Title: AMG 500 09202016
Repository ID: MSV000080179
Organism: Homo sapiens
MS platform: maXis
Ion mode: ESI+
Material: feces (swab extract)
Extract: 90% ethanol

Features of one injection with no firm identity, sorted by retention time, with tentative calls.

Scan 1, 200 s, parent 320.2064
81.070 (44) (C6H9+); 107.085 (10) (C8H11+); 123.095 (10); 123.116 (100) (C9H15+); 124.127 (15)
137.136 (10); 179.142 (20) (C12H19O+); 188.017 (9); 197.081 (13); 235.096 (11)
241.177 (12); 246.097 (12); 261.148 (24); 285.890 (10)
Interpretation: Best ion formula, uncertain: C15H30NO6+.

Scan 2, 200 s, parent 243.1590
81.070 (53) (C6H9+); 82.075 (3); 95.087 (3); 99.079 (3); 109.102 (6) (C8H13+)
123.117 (100) (C9H15+); 124.120 (13); 141.128 (6) (C9H17O+); 142.128 (3); 178.165 (4)
182.159 (12); 183.143 (7); 199.173 (3); 241.177 (7)
Interpretation: Ion C13H23O4+, likely [M+H]+ of C13H22O4; structure open. A better scan would help confirm this.

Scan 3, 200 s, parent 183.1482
79.057 (10); 83.050 (11) (C5H7O+); 84.088 (10); 85.065 (5) (C5H9O+); 93.072 (14)
97.103 (13); 109.099 (7); 137.133 (9); 142.929 (11); 153.061 (8)
155.078 (12); 156.138 (100) (C9H18NO+); 157.142 (23); 183.146 (37)
Interpretation: Ion C10H19N2O+, likely [M+H]+ of C10H18N2O; structure open. A better scan would help confirm this.

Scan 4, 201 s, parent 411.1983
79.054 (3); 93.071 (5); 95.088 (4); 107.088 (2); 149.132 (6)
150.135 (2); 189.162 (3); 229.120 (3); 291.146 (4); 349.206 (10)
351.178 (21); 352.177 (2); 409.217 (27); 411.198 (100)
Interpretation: Best ion formula, uncertain: C19H32NaO8+.

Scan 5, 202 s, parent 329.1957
79.054 (29) (C6H7+); 81.070 (14) (C6H9+); 91.054 (23) (C7H7+); 93.070 (63) (C7H9+); 96.088 (13)
107.083 (33); 108.086 (13); 119.087 (14); 121.099 (19); 133.102 (13) (C10H13+)
149.132 (100) (C11H17+); 150.136 (17); 174.989 (13); 189.165 (22)
Interpretation: Best ion formula, uncertain: C17H29O6+.

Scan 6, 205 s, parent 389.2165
79.054 (13) (C6H7+); 91.053 (7) (C7H7+); 93.070 (14) (C7H9+); 107.085 (24) (C8H11+); 121.101 (7) (C9H13+)
133.099 (7); 145.104 (8); 149.133 (100) (C11H17+); 189.165 (10); 323.241 (15)
329.199 (10); 351.229 (12); 369.244 (15); 387.266 (7)
Interpretation: Best ion formula, uncertain: C19H33O8+. This ion alone may not settle the call.

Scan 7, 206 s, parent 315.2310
83.089 (10); 85.102 (18) (C6H13+); 91.054 (40) (C7H7+); 93.073 (10); 95.085 (12) (C7H11+)
105.068 (13); 107.087 (13); 121.065 (100) (C8H9O+); 133.104 (17); 137.130 (10)
161.096 (10) (C11H13O+); 163.147 (20); 297.224 (15); 313.184 (14)
Interpretation: Ion C21H31O2+, likely [M+H]+ of C21H30O2; structure open.
Chance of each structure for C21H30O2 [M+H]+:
- CC1CC2C3CCC4=CC(=O)C=CC4(C)C3CCC2(C)C1(C)O: 0.14
- CCC1(O)CCC2C3CCC4=CC(=O)C=CC4(C)C3CCC21C: 0.10
- 17beta-Hydroxy-7alpha,17-dimethylandrosta-1,4-dien-3-one, CC1CC2=CC(=O)C=CC2(C)C2CCC3(C)C(CCC3(C)O)C12: 0.10
- not listed: 0.66

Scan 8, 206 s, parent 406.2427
81.073 (4); 89.059 (5); 93.070 (20) (C7H9+); 103.077 (7); 107.086 (35) (C8H11+)
121.099 (7); 123.115 (9); 124.081 (5); 149.132 (100) (C11H17+); 150.136 (15)
207.145 (5); 207.178 (10); 233.232 (6); 329.197 (30) (C17H29O6+)
Interpretation: Ion C19H36NO8+, likely [M+NH4]+ of C19H32O8; structure open. A better scan would help confirm this.

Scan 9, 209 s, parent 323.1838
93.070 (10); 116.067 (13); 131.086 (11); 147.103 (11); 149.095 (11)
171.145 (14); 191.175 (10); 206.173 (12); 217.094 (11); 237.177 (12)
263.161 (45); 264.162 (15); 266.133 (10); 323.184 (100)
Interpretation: Best ion formula, uncertain: C16H28NaO5+. A better scan would help confirm this.

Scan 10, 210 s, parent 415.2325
81.069 (6) (C6H9+); 91.057 (9); 95.087 (5); 105.070 (8) (C8H9+); 117.072 (5)
119.086 (25) (C9H11+); 131.083 (7); 133.103 (12); 147.118 (10) (C11H15+); 159.115 (6)
175.149 (100) (C13H19+); 176.152 (10); 215.181 (7); 233.191 (7) (C16H25O+)
Interpretation: Best ion formula, uncertain: C21H35O8+. A better scan would help confirm this.

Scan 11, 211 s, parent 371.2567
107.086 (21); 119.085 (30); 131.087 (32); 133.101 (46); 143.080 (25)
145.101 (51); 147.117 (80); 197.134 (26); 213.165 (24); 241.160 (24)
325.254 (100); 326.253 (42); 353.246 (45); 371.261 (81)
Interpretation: Losses from the precursor: H2O to 353.246. Small ions: 147.117 C11H15+, 145.101 C11H13+, 133.101 C10H13+.

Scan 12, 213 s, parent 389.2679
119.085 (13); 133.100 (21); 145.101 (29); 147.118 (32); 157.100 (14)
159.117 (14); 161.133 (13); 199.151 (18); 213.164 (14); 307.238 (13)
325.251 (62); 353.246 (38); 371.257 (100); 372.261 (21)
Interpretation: The ion is C24H37O4+. A better scan would help confirm this.

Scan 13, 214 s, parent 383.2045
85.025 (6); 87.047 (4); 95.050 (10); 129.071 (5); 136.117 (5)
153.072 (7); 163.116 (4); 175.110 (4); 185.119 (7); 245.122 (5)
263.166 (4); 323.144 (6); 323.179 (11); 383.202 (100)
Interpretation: Small ions: 95.050 C6H7O+.

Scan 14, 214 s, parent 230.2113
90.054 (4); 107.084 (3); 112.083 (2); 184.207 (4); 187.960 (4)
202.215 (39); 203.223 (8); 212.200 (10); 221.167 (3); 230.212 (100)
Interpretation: The ion is C13H28NO2+. A better scan would help confirm this.

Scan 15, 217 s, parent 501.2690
81.070 (5) (C6H9+); 91.052 (4); 95.085 (15) (C7H11+); 105.070 (6) (C8H9+); 107.085 (8) (C8H11+)
117.069 (10); 119.085 (11) (C9H11+); 131.084 (7); 133.102 (6) (C10H13+); 135.117 (6) (C10H15+)
145.101 (17) (C11H13+); 159.116 (12); 201.163 (100) (C15H21+); 202.169 (10)
Interpretation: Ion C25H41O10+, likely [M+H]+ of C25H40O10; structure open.

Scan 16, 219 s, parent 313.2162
79.052 (8); 93.070 (14) (C7H9+); 95.050 (7) (C6H7O+); 121.064 (100) (C8H9O+); 122.066 (10)
135.120 (8); 161.097 (14) (C11H13O+); 161.128 (7); 163.100 (8); 167.795 (7)
187.146 (7); 255.175 (12) (C18H23O+); 295.205 (20) (C21H27O+); 313.214 (25) (C21H29O2+ (precursor))
Interpretation: Ion C21H29O2+, likely [M+H]+ of C21H28O2; structure open. Likely class: Steroids and steroid derivatives.
Chance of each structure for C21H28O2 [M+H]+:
- Delta(1)-progesterone, CC(=O)C1CCC2C3CCC4=CC(=O)C=CC4(C)C3CCC12C: 0.33
- 18-hydroxypregna-1,4,20-trien-3-one, C=CC1CCC2C3CCC4=CC(=O)C=CC4(C)C3CCC12CO: 0.07
- CC12C=CC(=O)C=C1CCC1C2CCC2(C)C(=CCO)CCC12 (in silico): 0.04
- not listed: 0.56

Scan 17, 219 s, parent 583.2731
79.054 (5) (C6H7+); 81.070 (4) (C6H9+); 89.059 (7) (C4H9O2+); 107.086 (5) (C8H11+); 117.071 (7)
133.086 (5) (C6H13O3+); 145.102 (15) (C11H13+); 159.118 (5); 201.165 (16); 287.202 (4) (C19H27O2+)
523.254 (19); 524.264 (7) (C27H40O10+•); 581.296 (30); 583.271 (100) (C27H44NaO12+ (precursor))
Interpretation: Best ion formula, uncertain: C27H44NaO12+. A better scan would help confirm this.

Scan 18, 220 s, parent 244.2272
79.054 (6) (C6H7+); 83.090 (6); 87.045 (8); 123.116 (13); 170.111 (10)
184.201 (7); 198.222 (17) (C13H28N+); 199.075 (5); 202.217 (100) (C12H28NO+); 203.223 (13)
209.187 (7); 212.094 (3); 226.194 (8); 244.227 (62) (C14H30NO2+ (precursor))
Interpretation: Best ion formula, uncertain: C14H30NO2+. A better scan would help confirm this.
Chance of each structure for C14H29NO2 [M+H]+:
- N-lauroylethanolamine, CCCCCCCCCCCC(=O)NCCO: 0.28
- not listed: 0.72

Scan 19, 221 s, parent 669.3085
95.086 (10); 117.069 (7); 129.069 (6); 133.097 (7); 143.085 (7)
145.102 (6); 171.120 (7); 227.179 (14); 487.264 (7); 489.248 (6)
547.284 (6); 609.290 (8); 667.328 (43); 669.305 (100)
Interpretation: Losses from the precursor: C2H4O2 to 609.290. Small ions: 143.085 C11H11+, 133.097 C5H13N2O2+, 95.086 C7H11+.

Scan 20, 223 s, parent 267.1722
80.974 (5) (H2O3P+); 97.101 (7) (C7H13+); 98.984 (100) (H4O4P+); 107.045 (4); 116.996 (14)
152.007 (7); 154.949 (5); 190.966 (5); 209.158 (11); 225.045 (7)
249.114 (6); 250.205 (4)
Interpretation: Ion C12H28O4P+, likely [M+H]+ of C12H27O4P; structure open. A better scan would help confirm this.
Chance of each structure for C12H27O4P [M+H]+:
- Tributyl phosphate, CCCCOP(=O)(OCCCC)OCCCC: 0.08
- Triisobutyl phosphate, CC(C)COP(=O)(OCC(C)C)OCC(C)C: 0.04
- not listed: 0.88

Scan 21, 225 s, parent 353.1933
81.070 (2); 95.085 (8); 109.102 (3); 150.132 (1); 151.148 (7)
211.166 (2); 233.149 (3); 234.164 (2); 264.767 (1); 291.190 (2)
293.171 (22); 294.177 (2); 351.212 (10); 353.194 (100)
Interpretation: Best ion formula, uncertain: C17H30NaO6+. A better scan would help confirm this.

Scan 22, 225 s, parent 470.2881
98.985 (29) (H4O4P+); 124.017 (9); 155.012 (50); 173.034 (9); 195.144 (10)
216.063 (12) (C5H15NO6P+); 251.124 (23); 252.126 (15); 312.294 (27); 329.267 (100)
330.266 (10); 452.277 (15) (C21H43NO7P+); 468.313 (9); 470.283 (14) (C21H45NO8P+ (precursor))
Interpretation: The ion is C21H45NO8P+. Likely class: Glycerophospholipids.
Chance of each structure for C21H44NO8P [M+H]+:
- CCCCCCCCCCCCCCCC(=O)OCC(COP(=O)(O)OCCN)OO: 0.10
- CCCCCCCCCC(=O)OC(COC(O)CCCCC)COP(=O)(O)OCCN: 0.07
- not listed: 0.83

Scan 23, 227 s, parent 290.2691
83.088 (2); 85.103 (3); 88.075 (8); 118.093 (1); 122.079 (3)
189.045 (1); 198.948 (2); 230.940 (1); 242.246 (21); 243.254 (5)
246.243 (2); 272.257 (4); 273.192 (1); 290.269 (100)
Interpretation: Best ion formula, uncertain: C16H36NO3+.

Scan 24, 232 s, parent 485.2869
89.060 (15) (C4H9O2+); 98.984 (5) (H4O4P+); 133.085 (19); 141.163 (4) (C10H21+); 155.011 (17) (C3H8O5P+)
177.110 (12); 221.136 (4); 239.237 (4) (C16H31O+); 313.274 (100) (C19H37O3+); 314.277 (18)
327.202 (22); 449.263 (5); 467.362 (10); 468.369 (4)
Interpretation: Probably LPG 16:0, C22H45O9P, as [M+H]+.

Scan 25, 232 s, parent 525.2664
93.070 (3) (C7H9+); 95.087 (2); 105.068 (3); 119.084 (4); 121.101 (3) (C9H13+)
133.100 (3); 147.117 (6) (C11H15+); 203.179 (3) (C15H23+); 345.206 (5); 405.226 (7)
465.244 (14) (C23H38NaO8+); 466.251 (2); 523.285 (14); 525.267 (100) (C25H42NaO10+ (precursor))
Interpretation: Best ion formula, uncertain: C25H42NaO10+. A better scan would help confirm this.

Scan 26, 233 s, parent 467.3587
85.103 (27); 87.044 (7) (C4H7O2+); 89.060 (100) (C4H9O2+); 133.086 (70) (C6H13O3+); 141.164 (7) (C10H21+)
142.171 (5); 177.112 (31) (C8H17O4+); 195.128 (5); 221.140 (10); 283.179 (5)
327.199 (30); 464.268 (4); 465.286 (7); 465.351 (5)
Interpretation: Best ion formula, uncertain: C24H51O8+. A better scan would help confirm this.
Chance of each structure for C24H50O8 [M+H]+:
- CCCCCCCCCCOCCOCCOCCOCCOCCOCCOCCO: 0.22
- OCCOCCOCCOCCCCCCCCCCCCOCCOCCOCCO: 0.10
- CCCCCCCCCCC(O)COCCOCCOCCOCCOCCOCCO: 0.04
- not listed: 0.64

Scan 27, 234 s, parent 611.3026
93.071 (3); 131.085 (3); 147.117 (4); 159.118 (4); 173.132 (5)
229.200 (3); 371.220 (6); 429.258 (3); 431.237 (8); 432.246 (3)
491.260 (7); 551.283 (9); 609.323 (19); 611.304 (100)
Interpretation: Losses from the precursor: C2H4O2 to 551.283. Small ions: 173.132 C13H17+, 147.117 C11H15+, 131.085 C10H11+.

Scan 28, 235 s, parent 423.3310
89.060 (100) (C4H9O2+); 133.086 (73) (C6H13O3+); 134.084 (14); 177.111 (43); 195.125 (15)
199.118 (10); 199.148 (9) (C15H19+); 225.162 (8); 239.149 (17) (C10H23O6+); 283.175 (86) (C12H27O7+)
363.209 (12); 368.782 (8); 386.195 (8); 421.223 (8)
Interpretation: Ion C22H47O7+, likely [M+H]+ of C22H46O7; structure open. A better scan would help confirm this.
Chance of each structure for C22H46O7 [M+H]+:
- CCCCCCCCCCOCCOCCOCCOCCOCCOCCO: 0.28
- OCCCCCCCCCCCCOCCOCCOCCOCCOCCO: 0.05
- not listed: 0.67

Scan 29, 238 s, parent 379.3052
85.104 (16); 89.059 (100) (C4H9O2+); 115.056 (9); 133.087 (77) (C6H13O3+); 151.094 (8)
177.110 (22); 179.094 (8); 185.120 (7); 225.171 (10); 227.204 (8)
239.151 (68); 240.149 (14); 327.705 (8); 377.127 (8)
Interpretation: Best ion formula, uncertain: C20H43O6+. A better scan would help confirm this.
Chance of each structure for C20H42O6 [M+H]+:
- 2-[2-[2-[2-(2-decoxyethoxy)ethoxy]ethoxy]ethoxy]ethanol, CCCCCCCCCCOCCOCCOCCOCCOCCO: 0.26
- CC(C)CCCCCCCOCCOCCOCCOCCOCCO: 0.10
- CCCCCCC(C)CCOCCOCCOCCOCCOCCO: 0.07
- CCCCCCCC(C)COCCOCCOCCOCCOCCO: 0.03
- CCCCCC(CC)CCOCCOCCOCCOCCOCCO: 0.03
- not listed: 0.51
